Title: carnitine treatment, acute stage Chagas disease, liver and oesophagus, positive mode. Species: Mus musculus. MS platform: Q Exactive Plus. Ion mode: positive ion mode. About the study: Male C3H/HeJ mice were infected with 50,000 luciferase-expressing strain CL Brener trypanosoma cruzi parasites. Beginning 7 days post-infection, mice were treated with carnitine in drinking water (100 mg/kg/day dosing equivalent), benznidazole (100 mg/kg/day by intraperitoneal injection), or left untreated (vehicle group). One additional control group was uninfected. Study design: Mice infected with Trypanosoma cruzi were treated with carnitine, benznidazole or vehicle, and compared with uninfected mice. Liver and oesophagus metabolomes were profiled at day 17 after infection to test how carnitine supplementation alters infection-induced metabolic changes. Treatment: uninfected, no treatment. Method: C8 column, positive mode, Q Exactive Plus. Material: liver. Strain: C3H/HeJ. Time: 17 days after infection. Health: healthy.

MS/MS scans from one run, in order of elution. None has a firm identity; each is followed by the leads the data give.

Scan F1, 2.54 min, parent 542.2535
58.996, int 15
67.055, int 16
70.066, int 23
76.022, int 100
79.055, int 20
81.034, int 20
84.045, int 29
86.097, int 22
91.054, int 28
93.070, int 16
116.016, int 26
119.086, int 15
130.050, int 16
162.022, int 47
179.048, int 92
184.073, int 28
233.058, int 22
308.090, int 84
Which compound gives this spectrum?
C25H40N3O8S+; most likely C25H39N3O8S as [M+H]+. No structure assigned.
Peak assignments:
233.058 C8H13N2O4S+
179.048 C5H11N2O3S+
162.022 C5H8NO3S+
130.050 C5H8NO3+
119.086 C9H11+
116.016 C4H6NOS+
93.070 C7H9+
91.054 C7H7+
86.097 C5H12N+
84.045 C4H6NO+
81.034 C5H5O+
79.055 C6H7+
76.022 C2H6NS+
70.066 C4H8N+
67.055 C5H7+
58.996 C2H3S+

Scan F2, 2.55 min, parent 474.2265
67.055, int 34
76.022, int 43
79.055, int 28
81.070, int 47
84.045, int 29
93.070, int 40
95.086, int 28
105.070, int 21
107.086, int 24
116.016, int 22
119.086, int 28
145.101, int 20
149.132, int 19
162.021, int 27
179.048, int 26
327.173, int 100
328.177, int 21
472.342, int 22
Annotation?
C21H36N3O7S+; most likely C21H35N3O7S as [M+H]+. No structure assigned.
Chance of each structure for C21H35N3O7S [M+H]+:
CCCCCCC=CC(CC=O)SCC(NC(=O)CCC(N)C(=O)O)C(=O)NCC(=O)O (in silico) 0.06
CCCCCCCCC=CC(=O)NC(CCC(=O)NC(CS)C(=O)NCC(=O)O)C(=O)O (in silico) 0.04
CC(C)C1CCC(C)(C=O)CC1SCC(NC(=O)CCC(N)C(=O)O)C(=O)NCC(=O)O 0.04
none of these 0.86
Peak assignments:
179.048 C5H11N2O3S+
149.132 C11H17+
145.101 C11H13+
119.086 C9H11+
116.016 C4H6NOS+
107.086 C8H11+
105.070 C8H9+
95.086 C7H11+
93.070 C7H9+
84.045 C4H6NO+
81.070 C6H9+
79.055 C6H7+
76.022 C2H6NS+
67.055 C5H7+

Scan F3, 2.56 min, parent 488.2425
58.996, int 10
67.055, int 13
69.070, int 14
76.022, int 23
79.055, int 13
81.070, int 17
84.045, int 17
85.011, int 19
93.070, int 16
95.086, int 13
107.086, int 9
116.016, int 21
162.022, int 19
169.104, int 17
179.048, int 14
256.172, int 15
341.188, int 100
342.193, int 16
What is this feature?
Small ions: 107.086 C8H11+, 95.086 C7H11+, 93.070 C7H9+, 84.045 C4H6NO+, 81.070 C6H9+, 79.055 C6H7+, 69.070 C5H9+, 67.055 C5H7+.

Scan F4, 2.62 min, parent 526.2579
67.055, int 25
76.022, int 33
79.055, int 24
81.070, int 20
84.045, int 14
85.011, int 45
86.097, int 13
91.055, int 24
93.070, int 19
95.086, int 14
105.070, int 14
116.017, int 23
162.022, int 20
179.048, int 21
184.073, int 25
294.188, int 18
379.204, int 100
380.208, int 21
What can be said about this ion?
Small ions: 105.070 C8H9+, 95.086 C7H11+, 93.070 C7H9+, 91.055 C7H7+, 86.097 C5H12N+, 84.045 C4H6NO+, 81.070 C6H9+, 79.055 C6H7+, 67.055 C5H7+.

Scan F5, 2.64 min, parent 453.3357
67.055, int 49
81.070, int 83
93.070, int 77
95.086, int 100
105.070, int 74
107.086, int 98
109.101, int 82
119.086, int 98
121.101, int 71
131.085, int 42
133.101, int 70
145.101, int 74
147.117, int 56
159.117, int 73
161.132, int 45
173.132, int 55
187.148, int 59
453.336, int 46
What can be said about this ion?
Small ions: 173.132 C13H17+, 161.132 C12H17+, 159.117 C12H15+, 147.117 C11H15+, 145.101 C11H13+, 133.101 C10H13+, 131.085 C10H11+, 121.101 C9H13+, 119.086 C9H11+, 109.101 C8H13+, 107.086 C8H11+, 105.070 C8H9+, 95.086 C7H11+, 93.070 C7H9+, 81.070 C6H9+, 67.055 C5H7+.

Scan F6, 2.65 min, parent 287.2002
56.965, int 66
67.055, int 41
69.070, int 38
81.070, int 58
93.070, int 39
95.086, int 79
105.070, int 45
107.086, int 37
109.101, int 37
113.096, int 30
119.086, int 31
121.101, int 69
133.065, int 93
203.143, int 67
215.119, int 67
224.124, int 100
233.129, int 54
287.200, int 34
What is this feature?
The ion is C19H27O2+.
Peak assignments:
287.200 C19H27O2+ precursor
203.143 C14H19O+
133.065 C9H9O+
121.101 C9H13+
119.086 C9H11+
113.096 C7H13O+
109.101 C8H13+
107.086 C8H11+
105.070 C8H9+
95.086 C7H11+
93.070 C7H9+
81.070 C6H9+
69.070 C5H9+
67.055 C5H7+

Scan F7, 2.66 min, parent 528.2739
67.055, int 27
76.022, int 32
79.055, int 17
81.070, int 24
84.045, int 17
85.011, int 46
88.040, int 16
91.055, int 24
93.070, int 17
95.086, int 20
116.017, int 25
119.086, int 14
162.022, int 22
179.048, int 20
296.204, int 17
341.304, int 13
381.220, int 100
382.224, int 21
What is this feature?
Small ions: 119.086 C9H11+, 95.086 C7H11+, 93.070 C7H9+, 91.055 C7H7+, 88.040 C3H6NO2+, 84.045 C4H6NO+, 81.070 C6H9+, 79.055 C6H7+, 67.055 C5H7+. Formula candidates: C23H47NO8PS+ (95% of fragment height).

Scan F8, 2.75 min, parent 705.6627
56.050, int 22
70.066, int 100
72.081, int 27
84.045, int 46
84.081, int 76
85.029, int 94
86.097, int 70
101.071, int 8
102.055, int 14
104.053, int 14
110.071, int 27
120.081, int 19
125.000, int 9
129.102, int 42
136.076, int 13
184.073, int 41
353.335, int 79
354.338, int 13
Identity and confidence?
The ion at 353.335 would be the monomer if this is a proton-bound dimer. Small ions: 120.081 C8H10N+, 102.055 C4H8NO2+, 101.071 C4H9N2O+, 86.097 C5H12N+, 85.029 C4H5O2+, 84.081 C5H10N+, 84.045 C4H6NO+, 72.081 C4H10N+, 70.066 C4H8N+, 56.050 C3H6N+.

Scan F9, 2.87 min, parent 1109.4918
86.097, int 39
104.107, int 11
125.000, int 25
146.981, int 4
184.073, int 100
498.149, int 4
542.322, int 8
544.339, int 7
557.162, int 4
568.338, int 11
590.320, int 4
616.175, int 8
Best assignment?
Small ions: 104.107 C5H14NO+, 86.097 C5H12N+.

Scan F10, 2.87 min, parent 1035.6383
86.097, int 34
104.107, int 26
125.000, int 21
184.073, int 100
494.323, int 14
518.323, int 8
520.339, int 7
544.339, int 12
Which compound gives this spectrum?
Probably LPC 18:3, C26H48NO7P, as [2M+H]+. This ion alone may not settle the call.
Peak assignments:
518.323 C26H49NO7P+
184.073 C5H15NO4P+
125.000 C2H6O4P+
104.107 C5H14NO+
86.097 C5H12N+

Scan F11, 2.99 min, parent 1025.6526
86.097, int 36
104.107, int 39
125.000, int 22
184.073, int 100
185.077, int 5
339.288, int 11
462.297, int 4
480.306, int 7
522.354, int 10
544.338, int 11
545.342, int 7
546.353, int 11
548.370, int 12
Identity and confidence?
Small ions: 104.107 C5H14NO+, 86.097 C5H12N+.

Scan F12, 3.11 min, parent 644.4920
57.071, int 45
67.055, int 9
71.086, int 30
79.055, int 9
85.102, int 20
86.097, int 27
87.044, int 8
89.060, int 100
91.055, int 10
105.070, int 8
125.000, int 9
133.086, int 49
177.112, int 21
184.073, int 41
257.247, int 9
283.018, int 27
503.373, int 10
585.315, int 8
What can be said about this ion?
Small ions: 105.070 C8H9+, 91.055 C7H7+, 89.060 C4H9O2+, 87.044 C4H7O2+, 86.097 C5H12N+, 85.102 C6H13+, 79.055 C6H7+, 71.086 C5H11+, 67.055 C5H7+, 57.071 C4H9+.

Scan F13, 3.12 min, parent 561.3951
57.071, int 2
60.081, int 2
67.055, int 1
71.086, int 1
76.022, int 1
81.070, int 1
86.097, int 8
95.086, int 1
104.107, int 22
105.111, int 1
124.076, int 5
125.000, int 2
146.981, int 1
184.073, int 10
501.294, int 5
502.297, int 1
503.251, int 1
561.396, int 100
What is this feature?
Small ions: 104.107 C5H14NO+, 95.086 C7H11+, 86.097 C5H12N+, 81.070 C6H9+, 71.086 C5H11+, 67.055 C5H7+, 60.081 C3H10N+, 57.071 C4H9+.

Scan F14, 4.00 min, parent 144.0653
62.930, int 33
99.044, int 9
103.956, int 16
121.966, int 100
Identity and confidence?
Best ion formula, uncertain: C6H10NO3+. This ion alone may not settle the call. Some main peaks are unassigned, so the spectrum may be mixed.

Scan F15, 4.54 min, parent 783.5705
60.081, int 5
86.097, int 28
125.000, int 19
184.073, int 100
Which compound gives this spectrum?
Best ion formula, uncertain: C42H82NNaO8P+. The selected precursor is its M+1 isotope peak.

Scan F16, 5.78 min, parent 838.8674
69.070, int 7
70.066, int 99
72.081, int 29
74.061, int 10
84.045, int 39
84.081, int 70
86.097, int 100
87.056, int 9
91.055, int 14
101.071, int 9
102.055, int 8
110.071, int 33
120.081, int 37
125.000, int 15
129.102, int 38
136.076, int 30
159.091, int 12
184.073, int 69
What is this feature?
Small ions: 159.091 C10H11N2+, 120.081 C8H10N+, 102.055 C4H8NO2+, 101.071 C4H9N2O+, 91.055 C7H7+, 87.056 C3H7N2O+, 86.097 C5H12N+, 84.081 C5H10N+, 84.045 C4H6NO+, 74.061 C3H8NO+, 72.081 C4H10N+, 70.066 C4H8N+, 69.070 C5H9+.

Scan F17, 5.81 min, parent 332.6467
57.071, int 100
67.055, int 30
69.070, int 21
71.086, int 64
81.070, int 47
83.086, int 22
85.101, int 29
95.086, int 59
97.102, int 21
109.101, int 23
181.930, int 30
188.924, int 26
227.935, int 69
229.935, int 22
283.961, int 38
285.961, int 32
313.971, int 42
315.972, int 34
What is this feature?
Small ions: 109.101 C8H13+, 97.102 C7H13+, 95.086 C7H11+, 85.101 C6H13+, 83.086 C6H11+, 81.070 C6H9+, 71.086 C5H11+, 69.070 C5H9+, 67.055 C5H7+, 57.071 C4H9+.

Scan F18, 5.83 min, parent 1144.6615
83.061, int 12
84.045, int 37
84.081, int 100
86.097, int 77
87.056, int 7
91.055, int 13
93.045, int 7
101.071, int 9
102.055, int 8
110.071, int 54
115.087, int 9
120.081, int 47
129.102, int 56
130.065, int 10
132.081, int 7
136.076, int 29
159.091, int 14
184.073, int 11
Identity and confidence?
Small ions: 159.091 C10H11N2+, 132.081 C9H10N+, 130.065 C9H8N+, 120.081 C8H10N+, 115.087 C5H11N2O+, 102.055 C4H8NO2+, 101.071 C4H9N2O+, 93.045 C5H5N2+, 91.055 C7H7+, 87.056 C3H7N2O+, 86.097 C5H12N+, 84.081 C5H10N+, 84.045 C4H6NO+, 83.061 C4H7N2+.

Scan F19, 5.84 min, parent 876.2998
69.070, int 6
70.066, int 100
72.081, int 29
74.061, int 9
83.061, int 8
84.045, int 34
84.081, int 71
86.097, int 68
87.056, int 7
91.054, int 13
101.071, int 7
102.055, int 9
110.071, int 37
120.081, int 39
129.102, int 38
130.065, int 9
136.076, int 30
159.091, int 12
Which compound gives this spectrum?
Small ions: 159.091 C10H11N2+, 130.065 C9H8N+, 120.081 C8H10N+, 102.055 C4H8NO2+, 101.071 C4H9N2O+, 91.054 C7H7+, 87.056 C3H7N2O+, 86.097 C5H12N+, 84.081 C5H10N+, 84.045 C4H6NO+, 83.061 C4H7N2+, 74.061 C3H8NO+, 72.081 C4H10N+, 70.066 C4H8N+, 69.070 C5H9+.

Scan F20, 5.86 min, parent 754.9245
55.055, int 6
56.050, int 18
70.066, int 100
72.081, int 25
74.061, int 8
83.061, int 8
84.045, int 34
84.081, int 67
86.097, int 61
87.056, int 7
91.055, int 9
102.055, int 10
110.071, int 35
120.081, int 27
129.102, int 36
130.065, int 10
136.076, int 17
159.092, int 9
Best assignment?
Small ions: 159.092 C10H11N2+, 130.065 C9H8N+, 120.081 C8H10N+, 102.055 C4H8NO2+, 91.055 C7H7+, 87.056 C3H7N2O+, 86.097 C5H12N+, 84.081 C5H10N+, 84.045 C4H6NO+, 83.061 C4H7N2+, 74.061 C3H8NO+, 72.081 C4H10N+, 70.066 C4H8N+, 56.050 C3H6N+, 55.055 C4H7+.

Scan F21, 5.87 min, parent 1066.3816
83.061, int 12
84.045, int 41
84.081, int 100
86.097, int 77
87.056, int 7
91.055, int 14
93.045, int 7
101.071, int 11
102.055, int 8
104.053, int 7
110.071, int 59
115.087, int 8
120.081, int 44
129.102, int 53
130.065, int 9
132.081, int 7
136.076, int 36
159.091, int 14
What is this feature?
Small ions: 159.091 C10H11N2+, 132.081 C9H10N+, 130.065 C9H8N+, 120.081 C8H10N+, 115.087 C5H11N2O+, 102.055 C4H8NO2+, 101.071 C4H9N2O+, 93.045 C5H5N2+, 91.055 C7H7+, 87.056 C3H7N2O+, 86.097 C5H12N+, 84.081 C5H10N+, 84.045 C4H6NO+, 83.061 C4H7N2+.

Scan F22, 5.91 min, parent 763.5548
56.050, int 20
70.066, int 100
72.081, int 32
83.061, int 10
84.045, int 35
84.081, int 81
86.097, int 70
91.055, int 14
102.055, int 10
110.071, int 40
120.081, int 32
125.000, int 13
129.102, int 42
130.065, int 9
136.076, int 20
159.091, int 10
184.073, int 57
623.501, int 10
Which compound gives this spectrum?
Small ions: 159.091 C10H11N2+, 130.065 C9H8N+, 120.081 C8H10N+, 102.055 C4H8NO2+, 91.055 C7H7+, 86.097 C5H12N+, 84.081 C5H10N+, 84.045 C4H6NO+, 83.061 C4H7N2+, 72.081 C4H10N+, 70.066 C4H8N+, 56.050 C3H6N+.

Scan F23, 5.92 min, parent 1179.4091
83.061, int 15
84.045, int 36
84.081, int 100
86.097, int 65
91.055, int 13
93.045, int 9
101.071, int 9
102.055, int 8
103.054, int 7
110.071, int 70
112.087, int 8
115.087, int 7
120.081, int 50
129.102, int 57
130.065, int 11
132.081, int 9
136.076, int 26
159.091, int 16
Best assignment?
Small ions: 159.091 C10H11N2+, 132.081 C9H10N+, 130.065 C9H8N+, 120.081 C8H10N+, 115.087 C5H11N2O+, 103.054 C8H7+, 102.055 C4H8NO2+, 101.071 C4H9N2O+, 93.045 C5H5N2+, 91.055 C7H7+, 86.097 C5H12N+, 84.081 C5H10N+, 84.045 C4H6NO+, 83.061 C4H7N2+.

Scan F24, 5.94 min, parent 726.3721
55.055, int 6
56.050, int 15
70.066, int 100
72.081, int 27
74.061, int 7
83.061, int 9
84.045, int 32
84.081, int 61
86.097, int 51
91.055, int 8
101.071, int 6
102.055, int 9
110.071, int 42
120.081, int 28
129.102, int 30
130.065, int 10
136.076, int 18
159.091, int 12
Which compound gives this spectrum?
Small ions: 159.091 C10H11N2+, 130.065 C9H8N+, 120.081 C8H10N+, 102.055 C4H8NO2+, 101.071 C4H9N2O+, 91.055 C7H7+, 86.097 C5H12N+, 84.081 C5H10N+, 84.045 C4H6NO+, 83.061 C4H7N2+, 74.061 C3H8NO+, 72.081 C4H10N+, 70.066 C4H8N+, 56.050 C3H6N+, 55.055 C4H7+.

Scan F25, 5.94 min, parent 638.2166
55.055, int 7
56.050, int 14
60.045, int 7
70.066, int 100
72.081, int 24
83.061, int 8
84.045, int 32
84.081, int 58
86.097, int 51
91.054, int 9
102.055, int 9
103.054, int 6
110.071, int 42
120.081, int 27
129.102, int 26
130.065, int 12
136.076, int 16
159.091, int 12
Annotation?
Small ions: 159.091 C10H11N2+, 130.065 C9H8N+, 120.081 C8H10N+, 103.054 C8H7+, 102.055 C4H8NO2+, 91.054 C7H7+, 86.097 C5H12N+, 84.081 C5H10N+, 84.045 C4H6NO+, 83.061 C4H7N2+, 72.081 C4H10N+, 70.066 C4H8N+, 60.045 C2H6NO+, 56.050 C3H6N+, 55.055 C4H7+.
